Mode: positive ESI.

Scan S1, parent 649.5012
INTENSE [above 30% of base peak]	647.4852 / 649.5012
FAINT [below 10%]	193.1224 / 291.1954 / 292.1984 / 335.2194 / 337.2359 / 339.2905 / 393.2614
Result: Best ion formula, uncertain: C37H70NaO7+. It comes off at 10.3 min.

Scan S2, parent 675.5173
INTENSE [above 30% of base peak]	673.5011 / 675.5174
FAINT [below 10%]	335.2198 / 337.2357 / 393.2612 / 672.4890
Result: Ion formula C39H72NaO7+; adduct and structure open. It comes off at 10.4 min.

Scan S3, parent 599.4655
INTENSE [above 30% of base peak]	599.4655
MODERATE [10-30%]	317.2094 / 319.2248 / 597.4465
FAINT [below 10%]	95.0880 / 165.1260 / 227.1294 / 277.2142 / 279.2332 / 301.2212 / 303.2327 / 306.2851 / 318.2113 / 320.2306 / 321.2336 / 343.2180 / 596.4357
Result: Likely formula C36H64O5 ([M+Na]+, ion C36H64NaO5+). This scan alone may not settle the call. It comes off at 10.4 min.
Annotated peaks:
  277.2142 = C16H30NaO2+
  317.2094 = C18H30NaO3+
  319.2248 = C18H32NaO3+
  599.4655 = C36H64NaO5+ (precursor)

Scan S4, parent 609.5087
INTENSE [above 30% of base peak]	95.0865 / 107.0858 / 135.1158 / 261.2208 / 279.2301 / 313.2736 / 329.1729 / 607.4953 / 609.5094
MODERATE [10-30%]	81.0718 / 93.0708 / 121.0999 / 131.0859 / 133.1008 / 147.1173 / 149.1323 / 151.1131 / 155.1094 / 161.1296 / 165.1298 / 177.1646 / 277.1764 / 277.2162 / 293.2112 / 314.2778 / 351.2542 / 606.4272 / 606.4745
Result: Ion formula C37H69O6+; adduct and structure open. It comes off at 10.4 min.

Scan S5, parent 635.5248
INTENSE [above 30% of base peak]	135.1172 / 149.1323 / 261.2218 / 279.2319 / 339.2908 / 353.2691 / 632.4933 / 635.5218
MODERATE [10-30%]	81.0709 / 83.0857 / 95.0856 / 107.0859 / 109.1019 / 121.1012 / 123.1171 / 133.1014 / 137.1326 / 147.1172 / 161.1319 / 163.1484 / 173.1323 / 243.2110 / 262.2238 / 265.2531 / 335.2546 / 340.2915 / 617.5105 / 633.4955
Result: Best ion formula, uncertain: C39H71O6+. It comes off at 10.4 min.
Annotated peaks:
  81.0709 = C6H9+
  83.0857 = C6H11+
  95.0856 = C7H11+
  107.0859 = C8H11+
  109.1019 = C8H13+
  121.1012 = C9H13+
  123.1171 = C9H15+
  133.1014 = C10H13+
  135.1172 = C10H15+
  137.1326 = C10H17+
  147.1172 = C11H15+
  149.1323 = C11H17+
  163.1484 = C12H19+
  173.1323 = C13H17+
  243.2110 = C18H27+
  261.2218 = C18H29O+
  265.2531 = C18H33O+
  279.2319 = C18H31O2+
  339.2908 = C21H39O3+
  353.2691 = C21H37O4+
  635.5218 = C39H71O6+ (precursor)

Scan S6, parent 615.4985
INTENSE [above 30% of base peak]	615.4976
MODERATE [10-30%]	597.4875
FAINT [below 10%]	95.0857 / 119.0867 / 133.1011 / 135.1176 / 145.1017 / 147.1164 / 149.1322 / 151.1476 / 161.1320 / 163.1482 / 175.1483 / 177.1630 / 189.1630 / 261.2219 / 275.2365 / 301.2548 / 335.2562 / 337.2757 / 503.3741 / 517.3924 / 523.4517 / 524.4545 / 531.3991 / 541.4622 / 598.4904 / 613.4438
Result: Best ion formula, uncertain: C39H67O5+. It comes off at 10.4 min.
Annotated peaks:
  95.0857 = C7H11+
  119.0867 = C9H11+
  133.1011 = C10H13+
  135.1176 = C10H15+
  145.1017 = C11H13+
  147.1164 = C11H15+
  149.1322 = C11H17+
  151.1476 = C11H19+
  161.1320 = C12H17+
  163.1482 = C12H19+
  175.1483 = C13H19+
  261.2219 = C18H29O+
  337.2757 = C21H37O3+
  503.3741 = C31H51O5+
  523.4517 = C36H59O2+
  541.4622 = C36H61O3+
  597.4875 = C39H65O4+
  615.4976 = C39H67O5+ (precursor)

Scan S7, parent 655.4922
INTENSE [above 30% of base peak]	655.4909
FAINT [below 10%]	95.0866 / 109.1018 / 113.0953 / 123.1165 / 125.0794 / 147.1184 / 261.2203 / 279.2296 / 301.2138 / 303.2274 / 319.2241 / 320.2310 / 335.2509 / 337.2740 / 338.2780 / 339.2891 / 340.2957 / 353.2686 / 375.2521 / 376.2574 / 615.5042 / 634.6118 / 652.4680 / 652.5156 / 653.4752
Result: Best ion formula, uncertain: C39H68NaO6+. It comes off at 10.5 min.

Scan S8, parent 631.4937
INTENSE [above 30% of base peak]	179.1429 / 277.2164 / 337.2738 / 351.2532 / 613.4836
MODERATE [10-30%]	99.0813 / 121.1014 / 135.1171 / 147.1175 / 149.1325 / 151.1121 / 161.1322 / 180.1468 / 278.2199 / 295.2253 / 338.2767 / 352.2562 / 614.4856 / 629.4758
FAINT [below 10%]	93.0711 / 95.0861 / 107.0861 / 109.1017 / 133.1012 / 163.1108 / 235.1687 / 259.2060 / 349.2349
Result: Best ion formula, uncertain: C39H67O6+. It comes off at 10.5 min.
Annotated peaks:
  93.0711 = C7H9+
  95.0861 = C7H11+
  99.0813 = C6H11O+
  107.0861 = C8H11+
  109.1017 = C8H13+
  121.1014 = C9H13+
  133.1012 = C10H13+
  135.1171 = C10H15+
  147.1175 = C11H15+
  149.1325 = C11H17+
  151.1121 = C10H15O+
  161.1322 = C12H17+
  179.1429 = C12H19O+
  259.2060 = C18H27O+
  277.2164 = C18H29O2+
  337.2738 = C21H37O3+
  351.2532 = C21H35O4+
  613.4836 = C39H65O5+

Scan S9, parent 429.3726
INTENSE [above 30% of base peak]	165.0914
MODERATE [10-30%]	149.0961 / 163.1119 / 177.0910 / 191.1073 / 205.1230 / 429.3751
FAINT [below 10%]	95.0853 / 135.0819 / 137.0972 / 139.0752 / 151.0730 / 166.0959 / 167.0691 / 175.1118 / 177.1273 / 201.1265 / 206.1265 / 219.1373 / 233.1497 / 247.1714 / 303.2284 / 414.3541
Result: Likely formula C29H48O2 ([M+H]+, ion C29H49O2+). Class: Prenol lipids. It comes off at 10.6 min.
Chance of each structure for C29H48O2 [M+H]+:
  C=C(C)CCCC(C)CCCC(C)CCCC1(C)CCc2c(C)c(O)c(C)c(C)c2O1: 0.30
  C=C(C)C(CCC(C)CCCC(C)C)CCC1(C)CCc2c(C)c(O)c(C)c(C)c2O1: 0.03
  not listed: 0.67
Annotated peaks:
  95.0853 = C7H11+
  137.0972 = C9H13O+
  149.0961 = C10H13O+
  163.1119 = C11H15O+
  165.0914 = C10H13O2+
  175.1118 = C12H15O+
  177.0910 = C11H13O2+
  177.1273 = C12H17O+
  191.1073 = C12H15O2+
  205.1230 = C13H17O2+
  429.3751 = C29H49O2+ (precursor)

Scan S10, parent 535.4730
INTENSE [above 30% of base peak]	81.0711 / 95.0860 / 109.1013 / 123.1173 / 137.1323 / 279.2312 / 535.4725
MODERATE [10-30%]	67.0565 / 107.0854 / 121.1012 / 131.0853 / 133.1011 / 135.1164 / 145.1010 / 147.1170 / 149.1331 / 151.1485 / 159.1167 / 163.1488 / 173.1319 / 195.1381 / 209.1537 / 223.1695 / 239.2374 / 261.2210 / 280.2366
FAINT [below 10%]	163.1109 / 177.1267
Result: Ion formula C34H63O4+; adduct and structure open. It comes off at 10.6 min.
Annotated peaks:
  81.0711 = C6H9+
  95.0860 = C7H11+
  107.0854 = C8H11+
  109.1013 = C8H13+
  121.1012 = C9H13+
  123.1173 = C9H15+
  131.0853 = C10H11+
  133.1011 = C10H13+
  135.1164 = C10H15+
  137.1323 = C10H17+
  145.1010 = C11H13+
  147.1170 = C11H15+
  149.1331 = C11H17+
  151.1485 = C11H19+
  159.1167 = C12H15+
  163.1488 = C12H19+
  195.1381 = C12H19O2+
  209.1537 = C13H21O2+
  223.1695 = C14H23O2+
  239.2374 = C16H31O+
  535.4725 = C34H63O4+ (precursor)

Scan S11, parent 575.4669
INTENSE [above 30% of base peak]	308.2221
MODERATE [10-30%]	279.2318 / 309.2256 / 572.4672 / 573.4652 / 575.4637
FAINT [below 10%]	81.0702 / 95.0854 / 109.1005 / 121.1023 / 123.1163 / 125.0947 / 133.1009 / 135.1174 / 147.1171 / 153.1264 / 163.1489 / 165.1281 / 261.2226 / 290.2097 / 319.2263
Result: Best ion formula, uncertain: C36H63O5+. This spectrum alone may not be enough to confirm it. Much of the strong signal is not assigned to this ion. It comes off at 10.6 min.

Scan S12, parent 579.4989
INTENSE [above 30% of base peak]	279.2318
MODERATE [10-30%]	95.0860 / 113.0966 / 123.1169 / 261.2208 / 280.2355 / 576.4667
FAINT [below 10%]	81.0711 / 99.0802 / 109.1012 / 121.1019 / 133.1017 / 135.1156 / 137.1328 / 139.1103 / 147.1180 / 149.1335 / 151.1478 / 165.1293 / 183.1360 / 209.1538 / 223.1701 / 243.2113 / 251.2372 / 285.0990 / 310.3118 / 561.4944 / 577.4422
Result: Best ion formula, uncertain: C36H67O5+. It comes off at 10.7 min.
Annotated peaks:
  95.0860 = C7H11+
  99.0802 = C6H11O+
  109.1012 = C8H13+
  113.0966 = C7H13O+
  121.1019 = C9H13+
  123.1169 = C9H15+
  133.1017 = C10H13+
  137.1328 = C10H17+
  147.1180 = C11H15+
  149.1335 = C11H17+
  151.1478 = C11H19+
  209.1538 = C13H21O2+
  223.1701 = C14H23O2+
  243.2113 = C18H27+
  251.2372 = C17H31O+
  279.2318 = C18H31O2+

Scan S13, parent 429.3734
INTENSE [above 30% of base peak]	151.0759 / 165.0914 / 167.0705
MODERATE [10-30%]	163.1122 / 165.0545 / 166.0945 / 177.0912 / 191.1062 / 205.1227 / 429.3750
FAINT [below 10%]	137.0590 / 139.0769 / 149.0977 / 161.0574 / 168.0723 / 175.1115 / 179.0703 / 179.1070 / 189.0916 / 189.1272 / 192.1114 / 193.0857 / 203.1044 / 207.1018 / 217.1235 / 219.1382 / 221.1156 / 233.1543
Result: Ion formula C29H49O2+; adduct and structure open. Class: Prenol lipids. This scan alone may not settle the call. It comes off at 10.7 min.
Chance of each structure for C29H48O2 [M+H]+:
  C=C(C)CCCC(C)CCCC(C)CCCC1(C)CCc2c(C)c(O)c(C)c(C)c2O1: 0.30
  C=C(C)C(CCC(C)CCCC(C)C)CCC1(C)CCc2c(C)c(O)c(C)c(C)c2O1: 0.03
  not listed: 0.67
Annotated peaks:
  151.0759 = C9H11O2+
  163.1122 = C11H15O+
  165.0914 = C10H13O2+
  175.1115 = C12H15O+
  177.0912 = C11H13O2+
  179.1070 = C11H15O2+
  189.0916 = C12H13O2+
  189.1272 = C13H17O+
  205.1227 = C13H17O2+
  217.1235 = C14H17O2+
  219.1382 = C14H19O2+
  233.1543 = C15H21O2+
  429.3750 = C29H49O2+ (precursor)

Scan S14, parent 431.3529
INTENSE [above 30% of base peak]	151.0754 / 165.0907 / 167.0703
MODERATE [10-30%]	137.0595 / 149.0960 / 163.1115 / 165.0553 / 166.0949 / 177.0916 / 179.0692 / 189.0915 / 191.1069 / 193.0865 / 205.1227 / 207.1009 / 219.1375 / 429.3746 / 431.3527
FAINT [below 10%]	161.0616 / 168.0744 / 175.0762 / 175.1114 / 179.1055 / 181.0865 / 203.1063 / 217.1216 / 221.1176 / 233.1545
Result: Best ion formula, uncertain: C28H47O3+. This scan alone may not settle the call. It comes off at 10.7 min.
Chance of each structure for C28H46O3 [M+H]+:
  CC1=C(C)C2=C(CCC(C)(CCCC(C)CCCC(C)CCCC(C)C)O2)C(=O)C1=O: 0.07
  CC(=CCC1=C(O)C(C)=C(C)C(=O)C1=O)CCCC(C)CCCC(C)CCCC(C)C: 0.04
  Cc1c(O)cc2c(c1C)OC(C)(CCCC(C)CCCC(C)CCCC(C)C)CC2=O: 0.03
  not listed: 0.86
Annotated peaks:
  137.0595 = C8H9O2+
  149.0960 = C10H13O+
  151.0754 = C9H11O2+
  163.1115 = C11H15O+
  165.0553 = C9H9O3+
  165.0907 = C10H13O2+
  167.0703 = C9H11O3+
  175.0762 = C11H11O2+
  175.1114 = C12H15O+
  177.0916 = C11H13O2+
  181.0865 = C10H13O3+
  189.0915 = C12H13O2+
  191.1069 = C12H15O2+
  193.0865 = C11H13O3+
  203.1063 = C13H15O2+
  205.1227 = C13H17O2+
  221.1176 = C13H17O3+
  233.1545 = C15H21O2+
  431.3527 = C28H47O3+ (precursor)

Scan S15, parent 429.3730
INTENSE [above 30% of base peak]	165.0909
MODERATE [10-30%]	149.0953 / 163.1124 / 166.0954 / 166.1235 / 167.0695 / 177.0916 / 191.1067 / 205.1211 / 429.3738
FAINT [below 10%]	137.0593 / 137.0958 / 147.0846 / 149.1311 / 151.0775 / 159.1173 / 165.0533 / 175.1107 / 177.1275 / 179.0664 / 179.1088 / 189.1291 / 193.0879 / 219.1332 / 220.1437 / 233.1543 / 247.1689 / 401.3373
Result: Ion formula C29H49O2+; adduct and structure open. Class: Prenol lipids. This scan alone may not settle the call. It comes off at 10.8 min.
Chance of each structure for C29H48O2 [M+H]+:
  C=C(C)CCCC(C)CCCC(C)CCCC1(C)CCc2c(C)c(O)c(C)c(C)c2O1: 0.30
  C=C(C)C(CCC(C)CCCC(C)C)CCC1(C)CCc2c(C)c(O)c(C)c(C)c2O1: 0.03
  not listed: 0.67
Annotated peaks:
  137.0958 = C9H13O+
  163.1124 = C11H15O+
  165.0909 = C10H13O2+
  177.0916 = C11H13O2+
  177.1275 = C12H17O+
  191.1067 = C12H15O2+
  429.3738 = C29H49O2+ (precursor)

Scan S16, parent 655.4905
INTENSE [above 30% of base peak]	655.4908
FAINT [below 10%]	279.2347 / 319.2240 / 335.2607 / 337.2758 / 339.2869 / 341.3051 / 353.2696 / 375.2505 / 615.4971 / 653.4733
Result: Likely formula C39H68O6 ([M+Na]+, ion C39H68NaO6+). This scan alone may not settle the call. It comes off at 10.8 min.
Annotated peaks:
  337.2758 = C21H37O3+
  339.2869 = C19H40NaO3+
  341.3051 = C21H41O3+
  353.2696 = C21H37O4+
  375.2505 = C21H36NaO4+
  655.4908 = C39H68NaO6+ (precursor)

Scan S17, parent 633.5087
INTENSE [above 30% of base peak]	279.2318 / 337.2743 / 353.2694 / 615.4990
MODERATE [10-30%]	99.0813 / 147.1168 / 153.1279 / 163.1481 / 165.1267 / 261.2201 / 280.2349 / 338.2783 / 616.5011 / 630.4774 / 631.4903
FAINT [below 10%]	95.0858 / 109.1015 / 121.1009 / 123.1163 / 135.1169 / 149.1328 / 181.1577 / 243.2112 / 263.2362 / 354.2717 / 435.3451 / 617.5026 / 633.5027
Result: Likely formula C39H68O6 ([M+H]+, ion C39H69O6+). Class: Glycerolipids. It comes off at 10.8 min.
Annotated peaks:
  95.0858 = C7H11+
  99.0813 = C6H11O+
  109.1015 = C8H13+
  121.1009 = C9H13+
  123.1163 = C9H15+
  135.1169 = C10H15+
  147.1168 = C11H15+
  149.1328 = C11H17+
  153.1279 = C10H17O+
  163.1481 = C12H19+
  243.2112 = C18H27+
  279.2318 = C18H31O2+
  337.2743 = C21H37O3+
  353.2694 = C21H37O4+
  615.4990 = C39H67O5+

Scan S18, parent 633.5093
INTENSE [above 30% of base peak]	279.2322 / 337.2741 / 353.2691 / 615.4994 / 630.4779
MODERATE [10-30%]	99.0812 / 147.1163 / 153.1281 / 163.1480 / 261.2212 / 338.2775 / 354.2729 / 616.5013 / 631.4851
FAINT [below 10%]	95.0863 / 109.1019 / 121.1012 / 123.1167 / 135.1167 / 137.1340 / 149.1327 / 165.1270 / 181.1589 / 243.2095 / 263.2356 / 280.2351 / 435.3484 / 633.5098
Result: Likely formula C39H68O6 ([M+H]+, ion C39H69O6+). Class: Glycerolipids. It comes off at 10.8 min.
Annotated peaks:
  95.0863 = C7H11+
  99.0812 = C6H11O+
  109.1019 = C8H13+
  121.1012 = C9H13+
  123.1167 = C9H15+
  135.1167 = C10H15+
  147.1163 = C11H15+
  149.1327 = C11H17+
  153.1281 = C10H17O+
  163.1480 = C12H19+
  165.1270 = C11H17O+
  181.1589 = C12H21O+
  261.2212 = C18H29O+
  279.2322 = C18H31O2+
  337.2741 = C21H37O3+
  353.2691 = C21H37O4+
  435.3484 = C27H47O4+
  615.4994 = C39H67O5+
  633.5098 = C39H69O6+ (precursor)

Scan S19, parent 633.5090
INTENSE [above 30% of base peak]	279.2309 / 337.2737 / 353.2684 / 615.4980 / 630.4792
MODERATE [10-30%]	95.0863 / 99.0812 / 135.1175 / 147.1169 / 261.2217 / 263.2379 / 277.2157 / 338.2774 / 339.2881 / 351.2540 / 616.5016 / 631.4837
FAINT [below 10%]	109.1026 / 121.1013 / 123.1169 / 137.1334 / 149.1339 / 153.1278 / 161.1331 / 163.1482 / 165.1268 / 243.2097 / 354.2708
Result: Likely formula C39H68O6 ([M+H]+, ion C39H69O6+). It comes off at 10.8 min.
Annotated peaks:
  95.0863 = C7H11+
  99.0812 = C6H11O+
  121.1013 = C9H13+
  123.1169 = C9H15+
  135.1175 = C10H15+
  137.1334 = C10H17+
  147.1169 = C11H15+
  153.1278 = C10H17O+
  161.1331 = C12H17+
  163.1482 = C12H19+
  261.2217 = C18H29O+
  263.2379 = C18H31O+
  337.2737 = C21H37O3+
  351.2540 = C21H35O4+
  353.2684 = C21H37O4+
  615.4980 = C39H67O5+

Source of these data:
Source given for the study: food metagenome
MS platform: maXis
Preparation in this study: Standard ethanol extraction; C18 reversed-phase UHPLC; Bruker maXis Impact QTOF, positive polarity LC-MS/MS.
Sample metadata: method: C18 RP-UHPLC, positive mode, maXis Impact; extract: ethanol; material: poppy seed
Study: GFOP - Food - Plate11 grain nut
MassIVE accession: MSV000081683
